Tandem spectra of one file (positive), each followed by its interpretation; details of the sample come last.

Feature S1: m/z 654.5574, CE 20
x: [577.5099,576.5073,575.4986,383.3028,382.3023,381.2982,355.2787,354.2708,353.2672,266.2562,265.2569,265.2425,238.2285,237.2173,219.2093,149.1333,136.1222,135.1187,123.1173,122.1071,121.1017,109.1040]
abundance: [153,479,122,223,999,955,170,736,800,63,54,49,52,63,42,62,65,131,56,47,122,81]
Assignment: Tentative composition C39H74NO6+. What was isolated is the M+2 isotope of that ion. RT = 5.5 min

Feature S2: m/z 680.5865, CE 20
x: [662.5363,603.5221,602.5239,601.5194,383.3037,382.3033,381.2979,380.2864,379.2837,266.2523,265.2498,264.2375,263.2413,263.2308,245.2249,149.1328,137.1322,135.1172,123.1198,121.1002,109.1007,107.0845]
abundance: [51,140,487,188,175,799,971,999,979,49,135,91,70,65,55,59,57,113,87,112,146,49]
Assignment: Small ions: 149.1328 C11H17+, 137.1322 C10H17+, 109.1007 C8H13+. No formula scored well. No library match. RT = 5.7 min

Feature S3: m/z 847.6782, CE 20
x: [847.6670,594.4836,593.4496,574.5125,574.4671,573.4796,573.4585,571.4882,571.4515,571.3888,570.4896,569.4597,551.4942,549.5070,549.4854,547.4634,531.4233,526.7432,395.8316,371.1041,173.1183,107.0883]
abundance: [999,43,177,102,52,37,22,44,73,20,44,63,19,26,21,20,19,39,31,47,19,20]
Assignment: Tentative composition C53H92NaO6+. Another ion of the same compound would help confirm this. RT = 7.7 min

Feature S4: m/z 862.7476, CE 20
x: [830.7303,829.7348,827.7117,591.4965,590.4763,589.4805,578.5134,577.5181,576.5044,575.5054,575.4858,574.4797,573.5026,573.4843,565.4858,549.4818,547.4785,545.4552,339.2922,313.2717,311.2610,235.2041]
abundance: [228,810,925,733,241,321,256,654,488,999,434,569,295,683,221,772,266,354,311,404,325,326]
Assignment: Tentative composition C53H100NO7+. Estimated probability 0.58. RT = 6.7 min.
Annotated peaks: 827.7117 C53H95O6+ | 591.4965 C37H67O5+ | 590.4763 C36H64NO5+ | 589.4805 C37H65O5+ | 578.5134 C36H68NO4+ | 577.5181 C37H69O4+ | 575.5054 C37H67O4+ | 575.4858 C33H67O7+ | 573.4843 C37H65O4+ | 565.4858 C35H65O5+ | 545.4552 C35H61O4+ | 339.2922 C24H37N+• | 313.2717 C19H37O3+ | 311.2610 C22H33N+• | 235.2041 C16H27O+

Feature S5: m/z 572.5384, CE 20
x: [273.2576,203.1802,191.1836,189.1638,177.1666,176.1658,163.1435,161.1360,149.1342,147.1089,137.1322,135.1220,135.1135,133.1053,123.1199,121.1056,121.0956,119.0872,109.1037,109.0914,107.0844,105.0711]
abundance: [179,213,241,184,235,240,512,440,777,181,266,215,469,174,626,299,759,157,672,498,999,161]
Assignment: Tentative composition C38H70NO2+. Some main peaks are unassigned, so the spectrum may be mixed. RT = 6.8 min

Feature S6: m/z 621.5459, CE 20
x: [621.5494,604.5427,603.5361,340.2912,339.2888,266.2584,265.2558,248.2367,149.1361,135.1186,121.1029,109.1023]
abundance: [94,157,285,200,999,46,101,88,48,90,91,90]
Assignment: Tentative composition C39H73O5+. RT = 5.6 min.
Annotated peaks: 621.5494 precursor | 604.5427 C39H72O4+• | 603.5361 C39H71O4+ | 339.2888 C21H39O3+

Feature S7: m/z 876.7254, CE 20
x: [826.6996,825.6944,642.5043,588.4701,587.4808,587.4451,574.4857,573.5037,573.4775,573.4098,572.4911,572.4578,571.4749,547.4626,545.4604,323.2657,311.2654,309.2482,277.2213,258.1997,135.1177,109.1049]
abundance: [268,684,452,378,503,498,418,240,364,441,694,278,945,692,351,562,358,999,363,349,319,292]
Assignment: Ion formula C53H98NO8+; adduct and structure open. A better scan would help confirm this. RT = 6.2 min

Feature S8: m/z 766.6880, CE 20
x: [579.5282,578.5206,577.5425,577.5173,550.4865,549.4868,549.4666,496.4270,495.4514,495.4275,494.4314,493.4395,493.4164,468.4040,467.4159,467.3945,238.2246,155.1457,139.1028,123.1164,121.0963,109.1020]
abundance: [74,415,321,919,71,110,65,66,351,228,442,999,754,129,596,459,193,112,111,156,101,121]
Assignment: Ion formula C47H92NO6+; adduct and structure open. RT = 7.7 min

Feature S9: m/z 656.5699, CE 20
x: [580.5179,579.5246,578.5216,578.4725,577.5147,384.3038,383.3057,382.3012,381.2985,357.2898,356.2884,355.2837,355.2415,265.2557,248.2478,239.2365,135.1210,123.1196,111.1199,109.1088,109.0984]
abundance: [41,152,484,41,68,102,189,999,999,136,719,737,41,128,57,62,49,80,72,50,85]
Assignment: Tentative composition C39H76NO6+. What was isolated is the M+2 isotope of that ion. RT = 6.0 min

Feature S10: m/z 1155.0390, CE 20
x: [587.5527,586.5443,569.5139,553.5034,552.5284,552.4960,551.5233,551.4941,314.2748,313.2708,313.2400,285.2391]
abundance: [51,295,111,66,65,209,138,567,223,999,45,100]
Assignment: Ion formula C70H140NO10+; adduct and structure open. Another ion of the same compound would help confirm this. Some main peaks are unassigned, so the spectrum may be mixed. RT = 5.4 min

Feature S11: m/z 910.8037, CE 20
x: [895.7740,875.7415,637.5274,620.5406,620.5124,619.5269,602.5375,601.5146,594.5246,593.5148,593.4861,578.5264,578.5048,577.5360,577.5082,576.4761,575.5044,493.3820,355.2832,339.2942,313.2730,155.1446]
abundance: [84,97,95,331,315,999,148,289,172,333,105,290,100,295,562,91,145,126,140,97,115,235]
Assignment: Tentative composition C55H108NO8+. Estimated probability 0.73. RT = 6.8 min.
Annotated peaks: 620.5406 C39H72O5+• | 620.5124 C34H70NO8+ | 602.5375 C35H72NO6+ | 593.5148 C37H69O5+ | 577.5082 C36H67NO4+• | 355.2832 C21H39O4+ | 313.2730 C19H37O3+

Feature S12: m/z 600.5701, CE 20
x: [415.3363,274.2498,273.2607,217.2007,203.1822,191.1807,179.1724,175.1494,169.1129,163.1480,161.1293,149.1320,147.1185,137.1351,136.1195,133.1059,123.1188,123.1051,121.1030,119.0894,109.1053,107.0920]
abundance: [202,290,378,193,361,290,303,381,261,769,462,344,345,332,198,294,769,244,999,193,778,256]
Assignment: Tentative composition C40H74NO2+. Some main peaks are unassigned, so the spectrum may be mixed. RT = 7.4 min

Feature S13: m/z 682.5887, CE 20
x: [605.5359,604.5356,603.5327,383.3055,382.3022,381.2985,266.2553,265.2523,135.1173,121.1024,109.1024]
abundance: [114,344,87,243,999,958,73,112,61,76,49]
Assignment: Tentative composition C41H78NO6+. What was isolated is the M+2 isotope of that ion. RT = 6.0 min

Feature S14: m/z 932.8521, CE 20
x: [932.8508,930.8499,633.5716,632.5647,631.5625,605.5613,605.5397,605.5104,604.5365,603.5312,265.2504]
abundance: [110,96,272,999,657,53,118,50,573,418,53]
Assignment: Tentative composition C59H112NO6+. Class: Glycerolipids. What was isolated is the M+2 isotope of that ion. Estimated probability 0.90. RT = 9.6 min

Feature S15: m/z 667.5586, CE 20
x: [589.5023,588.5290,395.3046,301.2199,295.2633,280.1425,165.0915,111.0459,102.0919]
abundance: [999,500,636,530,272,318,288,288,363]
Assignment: Ion formula C39H75N2O6+; adduct and structure open. Another ion of the same compound would help confirm this. Estimated probability 0.98. RT = 5.5 min.
Annotated peaks: 395.3046 C23H41NO4+• | 295.2633 C19H35O2+ | 280.1425 C14H20N2O4+• | 165.0915 C10H13O2+ | 102.0919 C5H12NO+

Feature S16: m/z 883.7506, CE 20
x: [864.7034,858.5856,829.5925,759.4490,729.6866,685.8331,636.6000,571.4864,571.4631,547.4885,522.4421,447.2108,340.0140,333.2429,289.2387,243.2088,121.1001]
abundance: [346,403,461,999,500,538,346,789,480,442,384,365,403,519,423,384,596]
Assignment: Tentative composition C55H99N2O6+. Another ion of the same compound would help confirm this. RT = 7.7 min

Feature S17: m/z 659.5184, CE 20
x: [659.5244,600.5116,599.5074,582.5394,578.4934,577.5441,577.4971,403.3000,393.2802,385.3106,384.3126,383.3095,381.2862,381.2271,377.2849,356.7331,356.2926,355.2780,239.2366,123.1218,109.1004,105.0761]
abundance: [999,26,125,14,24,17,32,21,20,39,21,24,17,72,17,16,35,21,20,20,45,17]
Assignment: Ion formula C39H72NaO6+; adduct and structure open. Another ion of the same compound would help confirm this. RT = 5.9 min

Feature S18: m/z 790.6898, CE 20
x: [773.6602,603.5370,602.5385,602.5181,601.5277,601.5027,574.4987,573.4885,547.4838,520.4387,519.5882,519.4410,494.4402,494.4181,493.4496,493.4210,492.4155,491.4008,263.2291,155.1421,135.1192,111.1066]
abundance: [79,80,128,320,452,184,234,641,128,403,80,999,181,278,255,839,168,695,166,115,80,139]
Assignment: Ion formula C49H92NO6+; adduct and structure open. Class: Glycerolipids. A better scan would help confirm this. Estimated probability 0.97. RT = 7.5 min.
Annotated peaks: 603.5370 C39H71O4+ | 602.5385 C35H72NO6+ | 602.5181 C38H68NO4+ | 601.5027 C38H67NO4+• | 574.4987 C37H66O4+• | 573.4885 C37H65O4+ | 520.4387 C32H58NO4+ | 519.5882 C37H75+ | 519.4410 C33H59O4+ | 494.4181 C30H56NO4+ | 492.4155 C31H56O4+• | 155.1421 C10H19O+

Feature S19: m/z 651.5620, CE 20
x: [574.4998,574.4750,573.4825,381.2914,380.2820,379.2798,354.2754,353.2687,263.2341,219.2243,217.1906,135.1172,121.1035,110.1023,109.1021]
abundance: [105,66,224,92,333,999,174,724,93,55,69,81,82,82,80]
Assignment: Small ions: 109.1021 C8H13+. No formula scored well. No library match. RT = 5.1 min

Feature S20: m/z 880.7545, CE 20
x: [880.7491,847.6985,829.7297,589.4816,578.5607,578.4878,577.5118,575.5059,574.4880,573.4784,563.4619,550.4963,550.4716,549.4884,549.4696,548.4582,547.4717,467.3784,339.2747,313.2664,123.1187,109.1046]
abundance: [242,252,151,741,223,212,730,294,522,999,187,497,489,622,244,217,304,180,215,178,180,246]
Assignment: Tentative composition C53H102NO8+. A better scan would help confirm this. RT = 6.8 min

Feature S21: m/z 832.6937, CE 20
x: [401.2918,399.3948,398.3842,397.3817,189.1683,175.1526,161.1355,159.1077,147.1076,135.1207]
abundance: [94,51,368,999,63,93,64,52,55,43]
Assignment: Sitoindoside I, CCCCCCCCCCCCCCCC(=O)OCC1OC(OC2CCC3(C)C(=CCC4C3CCC3(C)C(C(C)CCC(CC)C(C)C)CCC43)C2)C(O)C(O)C1O or a close isomer (C51H90O7, [M+NH4]+). Class: Steroids and steroid derivatives. A better scan would help confirm this. Estimated probability 0.93. RT = 6.3 min.
Annotated peaks: 401.2918 C22H41O6+ | 397.3817 C29H49+
Candidates for C51H90O7 [M+NH4]+, with the chance of each: 93% Sitoindoside I, CCCCCCCCCCCCCCCC(=O)OCC1OC(OC2CCC3(C)C(=CCC4C3CCC3(C)C(C(C)CCC(CC)C(C)C)CCC43)C2)C(O)C(O)C1O | 7% other

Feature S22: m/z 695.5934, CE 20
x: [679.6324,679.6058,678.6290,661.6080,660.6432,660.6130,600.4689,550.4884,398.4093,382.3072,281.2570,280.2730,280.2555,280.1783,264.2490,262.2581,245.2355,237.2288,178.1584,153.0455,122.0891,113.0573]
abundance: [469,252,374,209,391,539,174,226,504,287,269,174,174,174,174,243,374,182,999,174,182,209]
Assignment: Ion formula C41H79N2O6+; adduct and structure open. Another ion of the same compound would help confirm this. Some main peaks are unassigned, so the spectrum may be mixed. RT = 6.0 min

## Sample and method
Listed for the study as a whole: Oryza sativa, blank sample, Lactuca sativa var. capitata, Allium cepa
Mass spectrometer: Waters Xevo G2 Q-Tof
Sample metadata: tissue: fruit storage parenchyma(fruit flesh); organism: Persea americana
Title: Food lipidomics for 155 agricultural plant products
